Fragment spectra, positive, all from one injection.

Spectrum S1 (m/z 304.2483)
strong (>30%): 111.1165 [C8H15+]
medium (5-30%): 112.1180 199.1673 178.9273 113.1241 153.0046 211.9642 137.0071 88.9696 131.0869
What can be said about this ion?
Best ion formula, uncertain: C16H34NO4+. Retention time: 1.1 min.

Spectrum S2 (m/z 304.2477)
strong (>30%): 111.1163 [C8H15+]
medium (5-30%): 83.0831 137.0070 199.1674 147.1159 [C11H15+] 302.1641 113.0290 254.1923 261.9136 110.9442
Best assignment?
Best ion formula, uncertain: C16H34NO4+. Retention time: 1.7 min.
Possible structures for C16H30O4 [M+NH4]+ (probability): 2,2,4-Trimethyl-1,3-pentadienol diisobutyrate, CC(C)C(=O)OCC(C)(C)C(OC(=O)C(C)C)C(C)C, p=0.30; 2,4,4-trimethylpentane-1,3-diyl bis(2-methylpropanoate), CC(C)C(=O)OCC(C)C(OC(=O)C(C)C)C(C)(C)C, p=0.05; none of these, p=0.65

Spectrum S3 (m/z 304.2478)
strong (>30%): 111.1164 [C8H15+] 112.1208
medium (5-30%): 171.0147 172.0933 137.0056 153.0039 199.1708 253.1851 263.9055 155.0181
Annotation?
Best ion formula, uncertain: C16H34NO4+. Retention time: 2.2 min.
Possible structures for C16H30O4 [M+NH4]+ (probability): 2,2,4-Trimethyl-1,3-pentadienol diisobutyrate, CC(C)C(=O)OCC(C)(C)C(OC(=O)C(C)C)C(C)C, p=0.30; 2,4,4-trimethylpentane-1,3-diyl bis(2-methylpropanoate), CC(C)C(=O)OCC(C)C(OC(=O)C(C)C)C(C)(C)C, p=0.05; none of these, p=0.65

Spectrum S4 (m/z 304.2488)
strong (>30%): 111.1166 [C8H15+]
medium (5-30%): 111.1370 112.1223 199.1720 153.0015 149.1289 155.0235 120.9776 153.1270 [C10H17O+] 171.1246
What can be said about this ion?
Best ion formula, uncertain: C16H34NO4+. Retention time: 2.7 min.
Possible structures for C16H30O4 [M+NH4]+ (probability): 2,2,4-Trimethyl-1,3-pentadienol diisobutyrate, CC(C)C(=O)OCC(C)(C)C(OC(=O)C(C)C)C(C)C, p=0.25; 2,4,4-trimethylpentane-1,3-diyl bis(2-methylpropanoate), CC(C)C(=O)OCC(C)C(OC(=O)C(C)C)C(C)(C)C, p=0.04; none of these, p=0.71

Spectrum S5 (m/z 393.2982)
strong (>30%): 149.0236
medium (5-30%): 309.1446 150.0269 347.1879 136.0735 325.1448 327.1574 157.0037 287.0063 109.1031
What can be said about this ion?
Best ion formula, uncertain: C22H42NaO4+. This spectrum alone may not be enough to confirm it. Much of the strong signal is not assigned to this ion. Retention time: 2.8 min.

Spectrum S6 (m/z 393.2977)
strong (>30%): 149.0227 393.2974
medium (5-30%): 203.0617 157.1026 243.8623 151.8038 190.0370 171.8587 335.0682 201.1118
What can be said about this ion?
Best ion formula, uncertain: C22H42NaO4+. This spectrum alone may not be enough to confirm it. Retention time: 5.0 min.

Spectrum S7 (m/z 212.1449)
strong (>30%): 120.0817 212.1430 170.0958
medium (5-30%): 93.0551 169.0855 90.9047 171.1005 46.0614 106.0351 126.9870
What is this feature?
No confident formula. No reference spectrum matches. Retention time: 7.1 min.

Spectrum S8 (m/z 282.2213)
strong (>30%): 134.0968 [C9H12N+] 282.2206 [C20H28N+ (precursor)]
medium (5-30%): 211.1361 [C15H17N+•] 210.1274 [C15H16N+] 135.0984 208.8854 226.8946 195.1054 194.0927 192.8778
Which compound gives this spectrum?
Likely DBDPA, CC(C)(C)c1ccc(Nc2ccc(C(C)(C)C)cc2)cc1 or a close isomer (C20H27N, [M+H]+). Likely class: Benzene and substituted derivatives. Retention time: 8.4 min.
Possible structures for C20H27N [M+H]+ (probability): DBDPA, CC(C)(C)c1ccc(Nc2ccc(C(C)(C)C)cc2)cc1, p=0.43; N-phenyl-4-(2,4,4-trimethylpentan-2-yl)aniline, CC(C)(C)CC(C)(C)c1ccc(Nc2ccccc2)cc1, p=0.16; none of these, p=0.41

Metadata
Instrument: maXis
Method: maXis, positive mode
Run type: blank
Title: 137 Standards maXis No Background Positive
Accession: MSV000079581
